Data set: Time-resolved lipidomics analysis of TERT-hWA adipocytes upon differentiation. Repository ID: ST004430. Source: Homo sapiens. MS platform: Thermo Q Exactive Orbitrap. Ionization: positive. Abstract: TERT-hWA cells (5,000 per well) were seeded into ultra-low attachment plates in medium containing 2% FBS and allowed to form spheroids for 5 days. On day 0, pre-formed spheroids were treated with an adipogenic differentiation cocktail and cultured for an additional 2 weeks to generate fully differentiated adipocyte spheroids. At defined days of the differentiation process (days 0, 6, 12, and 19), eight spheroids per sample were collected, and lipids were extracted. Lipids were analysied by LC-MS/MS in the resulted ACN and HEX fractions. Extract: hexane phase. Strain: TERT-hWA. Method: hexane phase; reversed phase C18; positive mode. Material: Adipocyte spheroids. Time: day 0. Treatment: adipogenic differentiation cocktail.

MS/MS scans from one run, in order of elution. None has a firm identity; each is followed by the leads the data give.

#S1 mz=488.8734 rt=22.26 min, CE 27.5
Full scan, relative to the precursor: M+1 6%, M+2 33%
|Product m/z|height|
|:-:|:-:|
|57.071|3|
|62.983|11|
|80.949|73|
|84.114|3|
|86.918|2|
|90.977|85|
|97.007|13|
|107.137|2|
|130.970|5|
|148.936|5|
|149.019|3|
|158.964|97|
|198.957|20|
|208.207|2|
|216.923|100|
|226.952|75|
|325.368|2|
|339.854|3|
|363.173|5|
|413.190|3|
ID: Likely inorganic or metal-containing ion. Estimated probability 0.80.

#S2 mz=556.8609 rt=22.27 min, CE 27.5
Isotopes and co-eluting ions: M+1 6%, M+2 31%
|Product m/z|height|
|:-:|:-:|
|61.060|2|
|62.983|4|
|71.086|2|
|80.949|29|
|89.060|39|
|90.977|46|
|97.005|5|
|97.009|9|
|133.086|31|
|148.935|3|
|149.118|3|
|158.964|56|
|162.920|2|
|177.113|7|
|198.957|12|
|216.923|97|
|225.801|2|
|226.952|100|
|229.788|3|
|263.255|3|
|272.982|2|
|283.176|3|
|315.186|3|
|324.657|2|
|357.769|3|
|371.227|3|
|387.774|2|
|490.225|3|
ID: Likely inorganic or metal-containing ion. Estimated probability 0.80.

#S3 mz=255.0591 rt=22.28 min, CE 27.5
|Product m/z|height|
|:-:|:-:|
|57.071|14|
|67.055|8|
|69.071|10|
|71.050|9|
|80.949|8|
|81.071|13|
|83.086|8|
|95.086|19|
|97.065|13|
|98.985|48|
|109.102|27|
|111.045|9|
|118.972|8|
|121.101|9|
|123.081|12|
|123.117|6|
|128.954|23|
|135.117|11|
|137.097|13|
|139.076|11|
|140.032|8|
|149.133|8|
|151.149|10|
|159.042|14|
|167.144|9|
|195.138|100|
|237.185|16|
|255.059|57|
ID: No confident formula. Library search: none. The spectrum may be mixed.

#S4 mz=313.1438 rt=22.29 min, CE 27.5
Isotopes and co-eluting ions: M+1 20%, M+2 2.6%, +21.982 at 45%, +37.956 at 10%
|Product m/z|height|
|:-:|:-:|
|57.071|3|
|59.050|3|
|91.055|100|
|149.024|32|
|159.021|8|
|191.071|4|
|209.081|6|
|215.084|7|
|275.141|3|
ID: Main product ions: 209.081 C11H13O4+, 149.024 C8H5O3+, 91.055 C7H7+. Likely Benzyl butyl phthalate, CCCCOC(=O)c1ccccc1C(=O)OCc1ccccc1 or a close isomer (C19H20O4, [M+H]+). Class: Benzene and substituted derivatives. Estimated probability 0.83.
Possible structures for C19H20O4 [M+H]+ (probability): Benzyl butyl phthalate, CCCCOC(=O)c1ccccc1C(=O)OCc1ccccc1 (83%); none of these (17%)

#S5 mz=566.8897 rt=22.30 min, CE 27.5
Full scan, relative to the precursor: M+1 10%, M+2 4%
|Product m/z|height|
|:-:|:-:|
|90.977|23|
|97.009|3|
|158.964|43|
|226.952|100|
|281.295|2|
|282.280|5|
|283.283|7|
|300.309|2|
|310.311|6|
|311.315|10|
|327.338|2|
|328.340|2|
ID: Reads as salt cluster ion (C8O8F12Na5+). Estimated probability 0.82.

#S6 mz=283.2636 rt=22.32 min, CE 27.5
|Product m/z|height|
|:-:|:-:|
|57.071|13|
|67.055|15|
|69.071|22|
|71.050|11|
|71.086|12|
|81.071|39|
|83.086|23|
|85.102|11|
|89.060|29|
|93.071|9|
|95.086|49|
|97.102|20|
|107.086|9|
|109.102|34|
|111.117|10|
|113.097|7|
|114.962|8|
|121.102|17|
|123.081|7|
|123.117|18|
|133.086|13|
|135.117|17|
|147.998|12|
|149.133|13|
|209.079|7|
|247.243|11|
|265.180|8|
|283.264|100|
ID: Fragment formulas: 109.102 C8H13+, 97.102 C7H13+, 95.086 C7H11+, 83.086 C6H11+, 81.071 C6H9+, 69.071 C5H9+. Likely formula C18H34O2 ([M+H]+, ion C18H35O2+). Estimated probability 0.80. The spectrum may be mixed.

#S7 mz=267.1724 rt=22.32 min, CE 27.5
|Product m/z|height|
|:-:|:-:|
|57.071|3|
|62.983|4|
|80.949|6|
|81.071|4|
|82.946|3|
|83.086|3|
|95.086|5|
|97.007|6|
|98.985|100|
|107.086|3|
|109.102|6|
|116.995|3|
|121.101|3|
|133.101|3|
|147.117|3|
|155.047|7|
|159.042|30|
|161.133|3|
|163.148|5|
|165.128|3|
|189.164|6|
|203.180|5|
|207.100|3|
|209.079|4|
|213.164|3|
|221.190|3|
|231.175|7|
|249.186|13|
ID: [M+H]+ of C12H27O4P; best candidate, uncertain: Tributyl phosphate, CCCCOP(=O)(OCCCC)OCCCC. This scan alone may not settle the call. Estimated probability 0.55. The spectrum may be mixed.
Possible structures for C12H27O4P [M+H]+ (probability): Tributyl phosphate, CCCCOP(=O)(OCCCC)OCCCC (55%); Triisobutyl phosphate, CC(C)COP(=O)(OCC(C)C)OCC(C)C (5%); none of these (40%)

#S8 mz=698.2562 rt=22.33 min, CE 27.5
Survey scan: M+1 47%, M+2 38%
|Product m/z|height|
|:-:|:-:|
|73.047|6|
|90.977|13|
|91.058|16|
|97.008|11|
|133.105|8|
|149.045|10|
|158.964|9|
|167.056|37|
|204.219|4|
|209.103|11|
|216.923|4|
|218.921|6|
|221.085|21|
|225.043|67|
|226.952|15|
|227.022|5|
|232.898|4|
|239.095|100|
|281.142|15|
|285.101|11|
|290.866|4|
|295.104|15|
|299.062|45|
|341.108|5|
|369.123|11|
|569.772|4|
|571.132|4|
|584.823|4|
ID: Likely siloxane background ion. Estimated probability 0.95.

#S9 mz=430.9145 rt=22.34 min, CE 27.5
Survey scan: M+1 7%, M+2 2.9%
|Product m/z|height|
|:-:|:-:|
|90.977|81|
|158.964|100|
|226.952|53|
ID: Reads as salt cluster ion (C6H6O12Na7+). Estimated probability 0.84.

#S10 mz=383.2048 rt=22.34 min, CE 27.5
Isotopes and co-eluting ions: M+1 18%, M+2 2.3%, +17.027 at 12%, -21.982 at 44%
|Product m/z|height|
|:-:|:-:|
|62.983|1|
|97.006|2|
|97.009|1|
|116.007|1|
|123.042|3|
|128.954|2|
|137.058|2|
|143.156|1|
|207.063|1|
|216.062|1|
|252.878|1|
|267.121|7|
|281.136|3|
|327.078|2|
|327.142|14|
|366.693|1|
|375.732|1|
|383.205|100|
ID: Losses from the precursor: C4H8 to 327.142. Fragments: 327.142 C14H24NaO7+, 267.121 C12H20NaO5+. [M+Na]+ of C18H32O7, probably Tributyl citrate, CCCCOC(=O)CC(O)(CC(=O)OCCCC)C(=O)OCCCC. Estimated probability 0.83.
Possible structures for C18H32O7 [M+Na]+ (probability): Tributyl citrate, CCCCOC(=O)CC(O)(CC(=O)OCCCC)C(=O)OCCCC (83%); tris(2-methylpropyl) 2-hydroxypropane-1,2,3-tricarboxylate, CC(C)COC(=O)CC(O)(CC(=O)OCC(C)C)C(=O)OCC(C)C (5%); none of these (12%)

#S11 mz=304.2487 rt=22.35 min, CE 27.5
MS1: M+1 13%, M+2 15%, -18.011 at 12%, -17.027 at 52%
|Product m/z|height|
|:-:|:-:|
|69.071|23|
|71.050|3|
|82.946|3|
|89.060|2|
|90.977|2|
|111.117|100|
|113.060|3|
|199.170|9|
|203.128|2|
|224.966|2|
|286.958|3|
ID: [M+NH4]+ of C16H30O4, probably 2,2,4-Trimethyl-1,3-pentadienol diisobutyrate, CC(C)C(=O)OCC(C)(C)C(OC(=O)C(C)C)C(C)C. Estimated probability 0.88.
Possible structures for C16H30O4 [M+NH4]+ (probability): 2,2,4-Trimethyl-1,3-pentadienol diisobutyrate, CC(C)C(=O)OCC(C)(C)C(OC(=O)C(C)C)C(C)C (88%); (3-butanoyloxy-2,2,4-trimethylpentyl) butanoate, CCCC(=O)OCC(C)(C)C(OC(=O)CCC)C(C)C (4%); none of these (8%)

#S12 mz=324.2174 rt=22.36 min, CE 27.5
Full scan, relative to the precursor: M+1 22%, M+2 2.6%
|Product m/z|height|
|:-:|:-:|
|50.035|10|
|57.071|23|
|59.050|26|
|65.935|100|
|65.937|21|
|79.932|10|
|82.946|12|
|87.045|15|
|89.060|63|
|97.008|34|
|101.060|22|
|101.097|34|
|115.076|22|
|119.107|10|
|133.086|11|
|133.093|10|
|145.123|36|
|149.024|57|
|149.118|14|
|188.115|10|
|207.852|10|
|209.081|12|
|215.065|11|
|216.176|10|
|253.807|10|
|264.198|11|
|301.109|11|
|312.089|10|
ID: Fragments: 149.024 C8H5O3+, 145.123 C8H17O2+, 101.097 C6H13O+, 101.060 C5H9O2+, 59.050 C3H7O+, 57.071 C4H9+. Tentative composition C18H30NO4+. Estimated probability 0.72.

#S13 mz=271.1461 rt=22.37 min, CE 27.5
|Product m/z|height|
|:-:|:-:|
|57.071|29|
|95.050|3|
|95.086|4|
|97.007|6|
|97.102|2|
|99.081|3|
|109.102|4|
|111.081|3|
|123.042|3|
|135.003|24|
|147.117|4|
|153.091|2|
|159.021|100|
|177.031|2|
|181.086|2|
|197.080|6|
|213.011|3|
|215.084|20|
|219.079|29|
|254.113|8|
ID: Likely formula C14H23O3P ([M+H]+, ion C14H24O3P+). This scan alone may not settle the call. Estimated probability 0.81. The spectrum may be mixed.
Possible structures for C14H23O3P [M+H]+ (probability): (2,4-ditert-butylphenyl) dihydrogen phosphite, CC(C)(C)c1ccc(OP(O)O)c(C(C)(C)C)c1 (29%); none of these (71%)

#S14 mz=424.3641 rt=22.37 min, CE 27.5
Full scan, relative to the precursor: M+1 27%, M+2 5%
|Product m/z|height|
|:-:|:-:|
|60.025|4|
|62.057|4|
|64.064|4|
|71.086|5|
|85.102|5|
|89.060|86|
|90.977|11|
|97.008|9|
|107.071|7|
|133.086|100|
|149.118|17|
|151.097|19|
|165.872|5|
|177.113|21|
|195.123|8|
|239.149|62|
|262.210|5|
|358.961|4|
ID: Fragments: 239.149 C10H23O6+, 195.123 C8H19O5+, 151.097 C6H15O4+, 149.118 C7H17O3+. Likely Laureth-5, CCCCCCCCCCCCOCCOCCOCCOCCOCCO or a close isomer (C22H46O6, [M+NH4]+). Estimated probability 0.76.
Possible structures for C22H46O6 [M+NH4]+ (probability): Laureth-5, CCCCCCCCCCCCOCCOCCOCCOCCOCCO (48%); CCCCCCCCCCC(C)OCCOCCOCCOCCOCCO (17%); CCCCCCCCCC(CC)OCCOCCOCCOCCOCCO (9%); CCCCCCCC(CCCC)OCCOCCOCCOCCOCCO (4%); none of these (22%)

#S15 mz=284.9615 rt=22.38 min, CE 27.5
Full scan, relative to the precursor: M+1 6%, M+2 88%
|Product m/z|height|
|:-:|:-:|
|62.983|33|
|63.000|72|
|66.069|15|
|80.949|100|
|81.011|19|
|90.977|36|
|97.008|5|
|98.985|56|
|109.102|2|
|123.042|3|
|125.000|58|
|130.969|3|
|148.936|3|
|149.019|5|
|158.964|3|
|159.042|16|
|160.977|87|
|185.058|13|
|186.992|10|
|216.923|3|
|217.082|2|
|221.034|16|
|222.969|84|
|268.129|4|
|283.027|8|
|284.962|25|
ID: C6H12Cl3O4P, seen as [M+H]+; assigned to Tris(2-chloroethyl) phosphate, O=P(OCCCl)(OCCCl)OCCCl. Class: Organic phosphoric acids and derivatives. Estimated probability 0.99.
Possible structures for C6H12Cl3O4P [M+H]+ (probability): Tris(2-chloroethyl) phosphate, O=P(OCCCl)(OCCCl)OCCCl (99%); none of these (1%)

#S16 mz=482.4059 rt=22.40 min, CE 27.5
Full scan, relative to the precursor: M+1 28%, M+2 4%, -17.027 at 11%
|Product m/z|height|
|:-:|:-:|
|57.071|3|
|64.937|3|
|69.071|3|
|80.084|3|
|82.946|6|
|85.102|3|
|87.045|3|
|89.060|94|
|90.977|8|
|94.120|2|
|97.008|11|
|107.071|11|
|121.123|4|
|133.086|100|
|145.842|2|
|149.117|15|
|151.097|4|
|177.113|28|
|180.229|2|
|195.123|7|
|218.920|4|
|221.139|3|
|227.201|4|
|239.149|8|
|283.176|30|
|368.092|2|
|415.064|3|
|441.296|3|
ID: Fragments: 283.176 C12H27O7+, 239.149 C10H23O6+, 227.201 C14H27O2+, 195.123 C8H19O5+, 149.117 C7H17O3+, 107.071 C4H11O3+. Likely formula C25H52O7 ([M+NH4]+, ion C25H56NO7+). Estimated probability 0.89.
Possible structures for C25H52O7 [M+NH4]+ (probability): CCCCCCCCCCCCCOCCOCCOCCOCCOCCOCCO (27%); CCCCCCCCCCCC(C)OCCOCCOCCOCCOCCOCCO (in silico) (8%); none of these (65%)

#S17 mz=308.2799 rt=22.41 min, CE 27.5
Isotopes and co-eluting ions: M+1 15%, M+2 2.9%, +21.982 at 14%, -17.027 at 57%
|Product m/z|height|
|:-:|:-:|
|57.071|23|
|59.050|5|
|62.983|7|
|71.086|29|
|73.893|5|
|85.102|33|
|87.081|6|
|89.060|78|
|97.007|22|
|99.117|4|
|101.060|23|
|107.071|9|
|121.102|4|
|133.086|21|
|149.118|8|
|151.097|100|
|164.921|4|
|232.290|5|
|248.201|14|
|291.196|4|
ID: [M+NH4]+ of C16H34O4; a weak lead is 2-[2-(2-decoxyethoxy)ethoxy]ethanol, CCCCCCCCCCOCCOCCOCCO or something close to it. Estimated probability 0.51.
Possible structures for C16H34O4 [M+NH4]+ (probability): 2-[2-(2-decoxyethoxy)ethoxy]ethanol, CCCCCCCCCCOCCOCCOCCO (39%); 2-[2-(2-decan-2-yloxyethoxy)ethoxy]ethanol, CCCCCCCCC(C)OCCOCCOCCO (18%); none of these (43%)

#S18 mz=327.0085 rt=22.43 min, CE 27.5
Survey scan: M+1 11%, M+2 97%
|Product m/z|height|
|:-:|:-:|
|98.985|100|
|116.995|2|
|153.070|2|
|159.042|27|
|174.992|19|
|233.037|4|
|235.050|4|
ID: Tentative composition C9H19Cl3O4P+.

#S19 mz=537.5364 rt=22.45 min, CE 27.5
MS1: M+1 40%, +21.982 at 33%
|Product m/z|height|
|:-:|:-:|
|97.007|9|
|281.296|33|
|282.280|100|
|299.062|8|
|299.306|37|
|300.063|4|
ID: Fragments: 299.306 C18H39N2O+, 282.280 C18H36NO+, 281.296 C18H37N2+. Likely N-[2-(hexadecanoylamino)ethyl]hexadecanamide, CCCCCCCCCCCCCCCC(=O)NCCNC(=O)CCCCCCCCCCCCCCC or a close isomer (C34H68N2O2, [M+H]+). Class: Fatty Acyls. Estimated probability 0.72.
Possible structures for C34H68N2O2 [M+H]+ (probability): N-[2-(hexadecanoylamino)ethyl]hexadecanamide, CCCCCCCCCCCCCCCC(=O)NCCNC(=O)CCCCCCCCCCCCCCC (72%); 2-hexyl-N-[2-(2-hexyldecanoylamino)ethyl]decanamide, CCCCCCCCC(CCCCCC)C(=O)NCCNC(=O)C(CCCCCC)CCCCCCCC (4%); none of these (24%)
